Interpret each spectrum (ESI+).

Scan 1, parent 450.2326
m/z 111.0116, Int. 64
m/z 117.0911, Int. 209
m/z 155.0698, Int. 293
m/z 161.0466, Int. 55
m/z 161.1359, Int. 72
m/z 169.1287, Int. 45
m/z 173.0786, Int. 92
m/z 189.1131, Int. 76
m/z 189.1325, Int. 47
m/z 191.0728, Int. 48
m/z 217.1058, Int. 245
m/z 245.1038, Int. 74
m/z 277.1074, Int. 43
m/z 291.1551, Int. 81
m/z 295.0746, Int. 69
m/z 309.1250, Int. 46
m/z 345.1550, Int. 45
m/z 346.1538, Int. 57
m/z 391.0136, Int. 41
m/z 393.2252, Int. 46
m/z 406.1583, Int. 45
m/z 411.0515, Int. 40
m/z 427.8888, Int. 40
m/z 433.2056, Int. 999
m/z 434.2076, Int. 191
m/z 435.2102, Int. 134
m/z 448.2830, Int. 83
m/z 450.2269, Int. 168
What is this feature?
[M+NH4]+ of C20H32O10; best candidate, uncertain: 1,4,7,14,17,20-hexaoxacyclohexacosane-8,13,21,26-tetrone, O=C1CCCCC(=O)OCCOCCOC(=O)CCCCC(=O)OCCOCCO1. A better scan would help confirm this. Confidence 0.68. RT = 4.2 min.
Candidates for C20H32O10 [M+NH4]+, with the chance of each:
- 1,4,7,14,17,20-hexaoxacyclohexacosane-8,13,21,26-tetrone, O=C1CCCCC(=O)OCCOCCOC(=O)CCCCC(=O)OCCOCCO1: 0.68
- something else: 0.32

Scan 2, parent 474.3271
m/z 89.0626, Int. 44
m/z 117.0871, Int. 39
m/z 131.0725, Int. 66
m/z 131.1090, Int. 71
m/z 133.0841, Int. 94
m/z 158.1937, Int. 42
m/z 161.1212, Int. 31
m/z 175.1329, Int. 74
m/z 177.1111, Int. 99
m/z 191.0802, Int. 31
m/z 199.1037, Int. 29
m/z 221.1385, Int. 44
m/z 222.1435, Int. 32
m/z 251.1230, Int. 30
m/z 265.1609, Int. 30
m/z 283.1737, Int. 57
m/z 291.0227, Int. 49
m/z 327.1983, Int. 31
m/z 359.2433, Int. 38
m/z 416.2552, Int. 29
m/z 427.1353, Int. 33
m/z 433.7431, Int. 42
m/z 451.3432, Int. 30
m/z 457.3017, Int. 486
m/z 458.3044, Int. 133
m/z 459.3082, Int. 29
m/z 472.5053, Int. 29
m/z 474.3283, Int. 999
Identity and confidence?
Ion formula probably C21H48NO10+. Another ion of the same compound would help confirm this. Confidence 0.64. RT = 3.6 min

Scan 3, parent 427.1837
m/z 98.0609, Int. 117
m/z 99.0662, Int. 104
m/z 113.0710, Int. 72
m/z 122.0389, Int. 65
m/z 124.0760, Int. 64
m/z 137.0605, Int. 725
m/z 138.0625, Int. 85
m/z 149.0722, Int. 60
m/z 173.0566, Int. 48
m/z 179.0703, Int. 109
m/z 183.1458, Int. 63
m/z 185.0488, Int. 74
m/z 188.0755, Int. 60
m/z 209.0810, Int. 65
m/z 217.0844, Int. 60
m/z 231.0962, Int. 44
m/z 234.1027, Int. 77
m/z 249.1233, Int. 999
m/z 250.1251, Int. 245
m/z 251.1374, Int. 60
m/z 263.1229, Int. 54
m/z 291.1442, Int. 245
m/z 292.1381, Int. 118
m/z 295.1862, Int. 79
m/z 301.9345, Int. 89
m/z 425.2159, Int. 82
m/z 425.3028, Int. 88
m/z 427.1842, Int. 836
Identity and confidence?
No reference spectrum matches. No confident formula. Fragments with one fitting formula: 113.0710 C5H9N2O+, 98.0609 C5H8NO+. RT = 3.8 min

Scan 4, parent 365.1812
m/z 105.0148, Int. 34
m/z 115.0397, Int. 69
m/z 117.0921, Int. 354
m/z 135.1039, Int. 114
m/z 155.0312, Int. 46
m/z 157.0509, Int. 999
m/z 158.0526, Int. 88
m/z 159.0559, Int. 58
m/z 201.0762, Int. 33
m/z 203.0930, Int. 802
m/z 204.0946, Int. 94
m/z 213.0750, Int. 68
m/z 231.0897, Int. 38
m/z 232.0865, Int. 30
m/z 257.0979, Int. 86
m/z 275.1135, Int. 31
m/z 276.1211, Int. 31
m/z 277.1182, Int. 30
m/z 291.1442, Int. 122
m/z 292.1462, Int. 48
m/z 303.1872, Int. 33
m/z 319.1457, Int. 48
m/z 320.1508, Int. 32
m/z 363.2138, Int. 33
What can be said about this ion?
The ion is C16H29O9+. Another ion of the same compound would help confirm this. Confidence 0.91. RT = 4.0 min

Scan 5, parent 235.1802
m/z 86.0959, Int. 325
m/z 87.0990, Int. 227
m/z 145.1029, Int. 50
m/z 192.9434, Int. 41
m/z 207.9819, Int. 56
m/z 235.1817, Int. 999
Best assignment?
Ion C14H23N2O+, likely [M+H]+ of C14H22N2O; structure open. RT = 4.1 min

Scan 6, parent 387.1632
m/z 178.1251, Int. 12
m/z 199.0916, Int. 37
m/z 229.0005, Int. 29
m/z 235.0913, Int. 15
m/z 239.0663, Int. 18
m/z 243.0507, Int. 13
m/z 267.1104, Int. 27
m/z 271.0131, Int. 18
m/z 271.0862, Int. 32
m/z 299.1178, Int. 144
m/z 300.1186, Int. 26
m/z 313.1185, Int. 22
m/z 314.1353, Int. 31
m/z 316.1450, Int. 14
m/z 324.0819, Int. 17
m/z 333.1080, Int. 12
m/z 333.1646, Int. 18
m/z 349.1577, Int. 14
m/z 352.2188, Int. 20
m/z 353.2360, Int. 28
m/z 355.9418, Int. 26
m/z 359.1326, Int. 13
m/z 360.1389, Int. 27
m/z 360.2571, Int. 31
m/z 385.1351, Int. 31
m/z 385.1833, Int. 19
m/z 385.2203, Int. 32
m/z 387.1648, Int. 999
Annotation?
The ion is C16H28NaO9+. A better scan would help confirm this. RT = 4.0 min

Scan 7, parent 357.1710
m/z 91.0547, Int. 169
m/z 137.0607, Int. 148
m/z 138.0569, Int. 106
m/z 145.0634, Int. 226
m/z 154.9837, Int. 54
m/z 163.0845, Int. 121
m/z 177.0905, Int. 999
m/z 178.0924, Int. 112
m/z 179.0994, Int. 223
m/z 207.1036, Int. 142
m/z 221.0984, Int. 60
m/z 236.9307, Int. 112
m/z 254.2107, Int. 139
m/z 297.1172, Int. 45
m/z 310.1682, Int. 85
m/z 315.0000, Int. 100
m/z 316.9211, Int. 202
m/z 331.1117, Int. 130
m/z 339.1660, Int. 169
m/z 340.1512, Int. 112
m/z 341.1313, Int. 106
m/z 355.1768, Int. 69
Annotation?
Main product ions: 177.0905 C11H13O2+, 137.0607 C8H9O2+, 91.0547 C7H7+. Ion formula probably C21H25O5+. RT = 4.0 min

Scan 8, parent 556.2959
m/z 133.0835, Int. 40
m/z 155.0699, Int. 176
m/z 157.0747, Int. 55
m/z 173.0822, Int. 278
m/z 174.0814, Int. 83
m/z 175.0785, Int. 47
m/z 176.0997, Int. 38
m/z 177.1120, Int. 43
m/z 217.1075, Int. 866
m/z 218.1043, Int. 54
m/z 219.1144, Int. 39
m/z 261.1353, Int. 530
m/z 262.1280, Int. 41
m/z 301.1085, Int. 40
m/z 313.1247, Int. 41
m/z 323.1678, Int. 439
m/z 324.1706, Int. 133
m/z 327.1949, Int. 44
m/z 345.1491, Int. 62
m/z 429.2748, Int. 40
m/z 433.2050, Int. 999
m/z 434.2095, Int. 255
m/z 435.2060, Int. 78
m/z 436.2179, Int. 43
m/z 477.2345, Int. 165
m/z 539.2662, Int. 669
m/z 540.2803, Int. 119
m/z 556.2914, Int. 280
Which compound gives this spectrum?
The ion is C24H46NO13+. Confidence 0.99. RT = 3.7 min

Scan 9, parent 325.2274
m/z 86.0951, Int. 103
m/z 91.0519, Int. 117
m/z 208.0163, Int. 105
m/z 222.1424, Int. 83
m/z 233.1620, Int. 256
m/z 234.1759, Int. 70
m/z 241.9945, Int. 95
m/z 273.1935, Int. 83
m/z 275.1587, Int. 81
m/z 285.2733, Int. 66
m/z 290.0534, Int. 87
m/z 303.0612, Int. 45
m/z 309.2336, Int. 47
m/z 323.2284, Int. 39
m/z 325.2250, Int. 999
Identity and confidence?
The ion is C21H29N2O+. RT = 3.9 min

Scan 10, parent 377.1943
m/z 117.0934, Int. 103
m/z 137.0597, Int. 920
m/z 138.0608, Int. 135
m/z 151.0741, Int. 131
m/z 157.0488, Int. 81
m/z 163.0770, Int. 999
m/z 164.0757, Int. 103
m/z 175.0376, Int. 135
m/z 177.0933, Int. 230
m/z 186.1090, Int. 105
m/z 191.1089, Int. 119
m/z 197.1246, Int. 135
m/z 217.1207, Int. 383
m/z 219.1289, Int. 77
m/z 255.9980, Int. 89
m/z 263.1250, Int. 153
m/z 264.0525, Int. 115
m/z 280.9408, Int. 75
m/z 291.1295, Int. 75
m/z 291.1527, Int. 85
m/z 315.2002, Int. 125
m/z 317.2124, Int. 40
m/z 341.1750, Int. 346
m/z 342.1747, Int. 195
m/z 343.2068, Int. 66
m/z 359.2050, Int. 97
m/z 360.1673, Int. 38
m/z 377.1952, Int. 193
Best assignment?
Ion C21H29O6+, likely [M+H]+ of C21H28O6; structure open. RT = 3.8 min

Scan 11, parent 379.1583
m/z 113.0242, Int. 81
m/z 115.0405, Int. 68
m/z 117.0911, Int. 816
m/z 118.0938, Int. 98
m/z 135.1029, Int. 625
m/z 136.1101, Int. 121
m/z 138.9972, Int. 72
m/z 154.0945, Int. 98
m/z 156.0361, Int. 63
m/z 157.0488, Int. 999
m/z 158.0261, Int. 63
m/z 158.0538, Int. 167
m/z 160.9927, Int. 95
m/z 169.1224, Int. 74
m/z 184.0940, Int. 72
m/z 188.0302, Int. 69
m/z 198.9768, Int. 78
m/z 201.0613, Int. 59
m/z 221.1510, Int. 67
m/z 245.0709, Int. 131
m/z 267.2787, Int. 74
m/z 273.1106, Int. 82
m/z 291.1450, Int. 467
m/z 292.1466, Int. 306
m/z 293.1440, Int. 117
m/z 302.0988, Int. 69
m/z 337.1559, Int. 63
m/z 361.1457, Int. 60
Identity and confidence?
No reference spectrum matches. No confident formula. Fragments with one fitting formula: 113.0242 C5H5O3+. RT = 3.8 min

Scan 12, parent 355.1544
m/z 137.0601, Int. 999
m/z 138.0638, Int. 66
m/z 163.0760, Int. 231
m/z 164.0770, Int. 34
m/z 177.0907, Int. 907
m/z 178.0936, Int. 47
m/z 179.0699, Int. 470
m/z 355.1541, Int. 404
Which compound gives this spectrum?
[M+H-H2O]+ of C21H24O6; best candidate, uncertain: Tetrahydrocurcumin, COc1cc(CCC(=O)CC(=O)CCc2ccc(O)c(OC)c2)ccc1O. Confidence 0.64. RT = 4.2 min.
Candidates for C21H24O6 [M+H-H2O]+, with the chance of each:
- Tetrahydrocurcumin, COc1cc(CCC(=O)CC(=O)CCc2ccc(O)c(OC)c2)ccc1O: 0.64
- 1,7-bis(3-hydroxy-4-methoxyphenyl)heptane-3,5-dione, COc1ccc(CCC(=O)CC(=O)CCc2ccc(OC)c(O)c2)cc1O: 0.11
- COc1ccc(CCC(=O)CC(=O)CCc2ccc(O)c(OC)c2)cc1O: 0.11
- COc1cc(CCC(=O)CC(=O)CCc2ccc(O)c(CO)c2)ccc1O: 0.04
- something else: 0.10

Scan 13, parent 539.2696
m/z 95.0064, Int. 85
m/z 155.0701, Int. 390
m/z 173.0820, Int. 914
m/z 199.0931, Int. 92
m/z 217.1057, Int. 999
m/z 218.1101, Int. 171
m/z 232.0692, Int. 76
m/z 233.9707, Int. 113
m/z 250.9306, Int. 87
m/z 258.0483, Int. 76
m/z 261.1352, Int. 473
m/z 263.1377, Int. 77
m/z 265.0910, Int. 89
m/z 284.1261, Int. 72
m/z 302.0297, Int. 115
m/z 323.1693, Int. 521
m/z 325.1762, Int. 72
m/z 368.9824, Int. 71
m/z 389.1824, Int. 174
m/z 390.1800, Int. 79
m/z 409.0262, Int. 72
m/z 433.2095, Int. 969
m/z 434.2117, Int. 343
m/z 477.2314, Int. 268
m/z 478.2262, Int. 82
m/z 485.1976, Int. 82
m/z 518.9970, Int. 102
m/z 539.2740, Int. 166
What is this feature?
Ion formula probably C24H43O13+. Confidence 0.61. RT = 3.7 min.
Candidates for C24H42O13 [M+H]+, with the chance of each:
- O=C(O)CCCCC(=O)OCCOCCOCCOCCOCCOCCOC(=O)CCCCC(=O)O: 0.14
- something else: 0.86

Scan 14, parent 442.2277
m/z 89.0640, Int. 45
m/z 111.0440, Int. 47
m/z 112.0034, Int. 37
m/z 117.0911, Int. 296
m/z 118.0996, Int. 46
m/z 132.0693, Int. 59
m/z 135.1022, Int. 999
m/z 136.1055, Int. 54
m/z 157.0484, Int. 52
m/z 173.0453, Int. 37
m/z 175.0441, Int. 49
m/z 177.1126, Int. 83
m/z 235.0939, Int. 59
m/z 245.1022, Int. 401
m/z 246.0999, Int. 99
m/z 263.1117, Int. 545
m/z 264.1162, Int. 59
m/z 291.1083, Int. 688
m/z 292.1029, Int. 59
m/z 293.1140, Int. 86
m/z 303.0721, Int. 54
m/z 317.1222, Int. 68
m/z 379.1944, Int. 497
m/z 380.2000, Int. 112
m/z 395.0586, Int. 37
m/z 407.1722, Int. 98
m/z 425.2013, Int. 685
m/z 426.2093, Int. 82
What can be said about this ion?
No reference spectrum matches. No confident formula. Losses from the precursor: NH3 to 425.2013. Fragments with one fitting formula: 135.1022 C6H15O3+. RT = 3.4 min

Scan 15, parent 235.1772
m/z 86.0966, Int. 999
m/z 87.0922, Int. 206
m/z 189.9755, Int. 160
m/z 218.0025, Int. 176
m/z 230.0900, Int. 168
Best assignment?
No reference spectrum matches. No confident formula. Fragments with one fitting formula: 87.0922 C4H11N2+, 86.0966 C5H12N+. RT = 3.9 min

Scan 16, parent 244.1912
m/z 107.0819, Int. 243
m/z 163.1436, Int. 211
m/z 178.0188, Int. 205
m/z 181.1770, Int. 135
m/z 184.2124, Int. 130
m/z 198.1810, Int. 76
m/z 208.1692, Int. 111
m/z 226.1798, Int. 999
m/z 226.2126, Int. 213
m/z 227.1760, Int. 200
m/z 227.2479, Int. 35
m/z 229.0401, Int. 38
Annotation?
Fragments: 226.1798 C13H24NO2+, 208.1692 C13H22NO+. The ion is C13H26NO3+. RT = 4.2 min

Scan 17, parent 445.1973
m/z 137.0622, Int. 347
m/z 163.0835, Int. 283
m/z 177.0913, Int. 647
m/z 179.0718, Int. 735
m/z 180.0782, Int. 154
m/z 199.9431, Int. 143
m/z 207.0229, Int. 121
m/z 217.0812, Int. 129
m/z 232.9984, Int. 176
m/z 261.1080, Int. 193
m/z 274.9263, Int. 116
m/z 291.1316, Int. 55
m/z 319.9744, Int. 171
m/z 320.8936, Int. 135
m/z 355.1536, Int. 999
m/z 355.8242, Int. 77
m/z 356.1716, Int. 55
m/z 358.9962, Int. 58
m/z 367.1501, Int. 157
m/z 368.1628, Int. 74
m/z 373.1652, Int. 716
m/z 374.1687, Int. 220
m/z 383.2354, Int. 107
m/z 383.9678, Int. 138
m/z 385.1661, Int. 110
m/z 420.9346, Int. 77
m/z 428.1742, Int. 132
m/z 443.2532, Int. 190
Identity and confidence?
Ion formula probably C23H29N2O7+. A better scan would help confirm this. Confidence 0.68. RT = 3.6 min

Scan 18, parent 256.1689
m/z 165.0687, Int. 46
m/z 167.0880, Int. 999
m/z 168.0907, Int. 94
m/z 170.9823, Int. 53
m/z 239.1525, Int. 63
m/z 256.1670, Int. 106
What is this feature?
The ion is C17H22NO+. A better scan would help confirm this. Some main peaks are unassigned, so the spectrum may be mixed. RT = 3.7 min

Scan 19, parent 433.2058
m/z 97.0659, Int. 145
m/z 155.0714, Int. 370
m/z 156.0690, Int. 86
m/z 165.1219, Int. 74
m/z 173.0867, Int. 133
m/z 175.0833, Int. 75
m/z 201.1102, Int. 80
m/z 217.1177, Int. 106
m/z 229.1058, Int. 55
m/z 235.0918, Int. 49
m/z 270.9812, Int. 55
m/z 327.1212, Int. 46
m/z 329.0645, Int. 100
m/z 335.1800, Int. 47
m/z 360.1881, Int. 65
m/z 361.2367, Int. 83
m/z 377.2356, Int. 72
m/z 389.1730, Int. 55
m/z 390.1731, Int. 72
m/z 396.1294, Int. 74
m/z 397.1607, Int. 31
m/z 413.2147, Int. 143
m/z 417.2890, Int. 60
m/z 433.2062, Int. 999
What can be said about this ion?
The ion is C20H33O10+. A better scan would help confirm this. RT = 4.2 min

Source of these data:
Organism: Homo sapiens
Mass spectrometer: maXis
Preparation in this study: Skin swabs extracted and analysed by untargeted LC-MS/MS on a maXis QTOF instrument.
Sample metadata: clinical group: psoriasis; material: skin swab
Title: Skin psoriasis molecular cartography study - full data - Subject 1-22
